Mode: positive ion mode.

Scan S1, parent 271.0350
156.012 <1.00> [C6H6NO2S+ (piece *S(=O)(=O)c1ccc(N)cc1)]
108.045 <0.50> [C6H6NO+ (C3H5N3OS2 lost)]
92.049 <0.17> [C6H6N+ (piece *c1ccc(N)cc1)]
157.013 <0.16>
116.027 <0.15> [C3H6N3S+ (C6H5NO2S lost)]
109.047 <0.07>
158.006 <0.07>
177.972 <0.04>
ID: Likely sulfamethizole, Cc1nnc(NS(=O)(=O)c2ccc(N)cc2)s1 (C9H10N4O2S2, [M+H]+). RT = 145 s.
Candidates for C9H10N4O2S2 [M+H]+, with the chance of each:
sulfamethizole, Cc1nnc(NS(=O)(=O)c2ccc(N)cc2)s1: 72%
other: 28%

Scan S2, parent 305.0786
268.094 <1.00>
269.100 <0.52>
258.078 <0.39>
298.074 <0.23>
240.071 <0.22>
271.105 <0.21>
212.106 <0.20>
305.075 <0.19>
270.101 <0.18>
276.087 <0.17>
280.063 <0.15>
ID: Ion formula C17H14NaO4+; adduct and structure open. This ion alone may not settle the call. Some main peaks are unassigned, so the spectrum may be mixed. RT = 273 s

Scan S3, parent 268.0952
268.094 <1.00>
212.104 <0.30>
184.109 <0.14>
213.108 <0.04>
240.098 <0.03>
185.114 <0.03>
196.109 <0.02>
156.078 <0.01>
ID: Formula candidates: C9H19NO6P+ (score 0.21, explains 76%). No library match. RT = 274 s

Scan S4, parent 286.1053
268.095 <1.00> [C16H14NO3+ (H2O lost)]
269.097 <0.18>
212.104 <0.11>
117.068 <0.06> [C9H9+ (C7H7NO4 lost)]
284.236 <0.05>
143.082 <0.05>
184.109 <0.04>
ID: Likely Coumarin 343, O=C(O)c1cc2cc3c4c(c2oc1=O)CCCN4CCC3 (C16H15NO4, [M+H]+). Class: Coumarins and derivatives. RT = 281 s.
Candidates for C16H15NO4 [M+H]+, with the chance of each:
Coumarin 343, O=C(O)c1cc2cc3c4c(c2oc1=O)CCCN4CCC3: 82%
other: 18%

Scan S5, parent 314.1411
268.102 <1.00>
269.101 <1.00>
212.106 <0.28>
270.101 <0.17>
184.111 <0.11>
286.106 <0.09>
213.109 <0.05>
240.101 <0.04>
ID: Likely calcium adduct ion: CaC17H24NO2+. RT = 296 s

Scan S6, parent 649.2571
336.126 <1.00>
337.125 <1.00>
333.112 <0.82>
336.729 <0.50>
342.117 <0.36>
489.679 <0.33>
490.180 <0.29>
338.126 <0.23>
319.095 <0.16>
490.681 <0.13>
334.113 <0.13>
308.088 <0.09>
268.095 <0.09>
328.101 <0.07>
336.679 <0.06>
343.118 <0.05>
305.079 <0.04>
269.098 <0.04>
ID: Tentative composition C36H38N2NaO8+. A better scan would help confirm this. RT = 298 s

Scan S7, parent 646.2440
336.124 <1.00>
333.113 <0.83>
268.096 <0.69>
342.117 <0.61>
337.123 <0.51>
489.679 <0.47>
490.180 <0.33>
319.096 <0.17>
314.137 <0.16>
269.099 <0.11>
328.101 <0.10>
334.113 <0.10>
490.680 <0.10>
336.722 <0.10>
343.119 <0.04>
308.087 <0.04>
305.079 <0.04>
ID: Formula candidates: C39H36NO8+ (score 0.14, explains 82%). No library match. RT = 299 s

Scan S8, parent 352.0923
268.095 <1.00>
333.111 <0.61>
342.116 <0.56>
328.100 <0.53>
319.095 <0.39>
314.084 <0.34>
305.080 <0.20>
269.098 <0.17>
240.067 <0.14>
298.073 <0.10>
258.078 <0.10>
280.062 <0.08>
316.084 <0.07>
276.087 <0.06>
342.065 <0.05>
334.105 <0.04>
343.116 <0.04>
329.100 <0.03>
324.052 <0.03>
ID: Tentative composition C18H19KNO4+. A better scan would help confirm this. Some main peaks are unassigned, so the spectrum may be mixed. RT = 301 s

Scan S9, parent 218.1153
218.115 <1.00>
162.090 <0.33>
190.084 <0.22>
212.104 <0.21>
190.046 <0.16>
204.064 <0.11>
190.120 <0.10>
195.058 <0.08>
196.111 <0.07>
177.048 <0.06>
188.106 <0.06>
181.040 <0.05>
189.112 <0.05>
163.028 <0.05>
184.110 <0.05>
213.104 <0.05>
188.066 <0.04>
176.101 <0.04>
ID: Ion formula C13H16NO2+; adduct and structure open. A better scan would help confirm this. RT = 303 s

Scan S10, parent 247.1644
124.086 <1.00> [C6H10N3+ (C6H9N3 lost)]
148.084 <0.31>
165.112 <0.18> [C8H13N4+ (C4H6N2 lost)]
125.089 <0.12>
107.060 <0.11> [C6H7N2+ (C6H12N4 lost)]
189.111 <0.08> [C10H13N4+ (C2H6N2 lost)]
206.138 <0.06> [C10H16N5+ (C2H3N lost)]
149.085 <0.05>
245.095 <0.05>
ID: Tentative composition C12H19N6+. RT = 498 s

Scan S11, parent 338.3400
256.261 <1.00> [C16H34NO+ (C6H10 lost)]
338.340 <0.48> [C22H44NO+ (precursor)]
257.264 <0.16>
336.118 <0.12>
336.191 <0.05>
ID: [M+H]+ of C22H43NO; probably N-cyclohexylhexadecanamide, CCCCCCCCCCCCCCCC(=O)NC1CCCCC1 or a near isomer. Class: Fatty Acyls. RT = 501 s.
Candidates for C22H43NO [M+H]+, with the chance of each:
N-cyclohexylhexadecanamide, CCCCCCCCCCCCCCCC(=O)NC1CCCCC1: 73%
other: 27%

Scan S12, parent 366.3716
284.293 <1.00> [C18H38NO+ (C6H10 lost)]
366.372 <0.53> [C24H48NO+ (precursor)]
285.295 <0.24>
ID: [M+H]+ of C24H47NO; probably N-cyclohexyloctadecanamide, CCCCCCCCCCCCCCCCCC(=O)NC1CCCCC1 or a near isomer. Class: Fatty Acyls. RT = 536 s.
Candidates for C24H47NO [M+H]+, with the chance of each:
N-cyclohexyloctadecanamide, CCCCCCCCCCCCCCCCCC(=O)NC1CCCCC1: 78%
other: 22%

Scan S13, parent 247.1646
124.085 <1.00> [C6H10N3+ (C6H9N3 lost)]
148.084 <0.30>
165.113 <0.20> [C8H13N4+ (C4H6N2 lost)]
189.111 <0.12> [C10H13N4+ (C2H6N2 lost)]
107.059 <0.09> [C6H7N2+ (C6H12N4 lost)]
125.088 <0.09>
206.138 <0.05> [C10H16N5+ (C2H3N lost)]
ID: Tentative composition C12H19N6+. RT = 562 s

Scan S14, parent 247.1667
124.087 <1.00> [C6H10N3+ (C6H9N3 lost)]
148.086 <0.27> [C8H10N3+ (C4H9N3 lost)]
165.112 <0.13> [C8H13N4+ (C4H6N2 lost)]
125.089 <0.09>
189.112 <0.07> [C10H13N4+ (C2H6N2 lost)]
107.059 <0.05> [C6H7N2+ (C6H12N4 lost)]
ID: Tentative composition C12H19N6+. RT = 729 s

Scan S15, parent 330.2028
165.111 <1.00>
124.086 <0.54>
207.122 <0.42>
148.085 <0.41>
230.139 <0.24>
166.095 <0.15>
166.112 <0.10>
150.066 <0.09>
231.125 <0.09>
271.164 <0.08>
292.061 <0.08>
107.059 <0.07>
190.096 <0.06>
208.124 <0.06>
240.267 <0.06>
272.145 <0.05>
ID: Formula candidates: C15H28N3O5+ (score 0.16, explains 80%). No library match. RT = 729 s

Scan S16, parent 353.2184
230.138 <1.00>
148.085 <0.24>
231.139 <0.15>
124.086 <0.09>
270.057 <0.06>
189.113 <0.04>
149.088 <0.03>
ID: Formula candidates: C17H29N4O4+ (score 0.16, explains 80%). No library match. RT = 731 s

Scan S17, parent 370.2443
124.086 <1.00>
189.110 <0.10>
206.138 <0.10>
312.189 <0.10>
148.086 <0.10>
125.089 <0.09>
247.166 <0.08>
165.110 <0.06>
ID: No confident formula. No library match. RT = 732 s

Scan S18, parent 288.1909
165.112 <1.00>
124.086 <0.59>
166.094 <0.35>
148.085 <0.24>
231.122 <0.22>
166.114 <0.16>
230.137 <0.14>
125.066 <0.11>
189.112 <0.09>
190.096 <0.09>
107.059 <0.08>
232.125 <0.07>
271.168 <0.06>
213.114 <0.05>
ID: Formula candidates: C13H26N3O4+ (score 0.87, explains 79%). If right, neutral C13H25N3O4, [M+H]+. Under C13H26N3O4+: main product ions: 230.137 C11H20NO4+, 213.114 C11H17O4+, 190.096 C10H12N3O+, 189.112 C9H17O4+, 165.112 C7H17O4+, 148.085 C8H10N3+, 124.086 C6H10N3+, 107.059 C6H7N2+. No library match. RT = 734 s

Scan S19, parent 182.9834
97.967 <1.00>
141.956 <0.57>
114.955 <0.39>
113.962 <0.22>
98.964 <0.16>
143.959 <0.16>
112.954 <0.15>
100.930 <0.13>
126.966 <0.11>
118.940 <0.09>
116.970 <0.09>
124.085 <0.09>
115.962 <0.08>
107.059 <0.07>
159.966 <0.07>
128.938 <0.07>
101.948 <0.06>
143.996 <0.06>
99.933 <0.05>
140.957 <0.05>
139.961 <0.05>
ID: Likely inorganic or metal-containing ion. RT = 742 s

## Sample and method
Run details: material: retention time standard mix; run type: standard
Study: 3D Nightshades Soils, Blanks, Standards
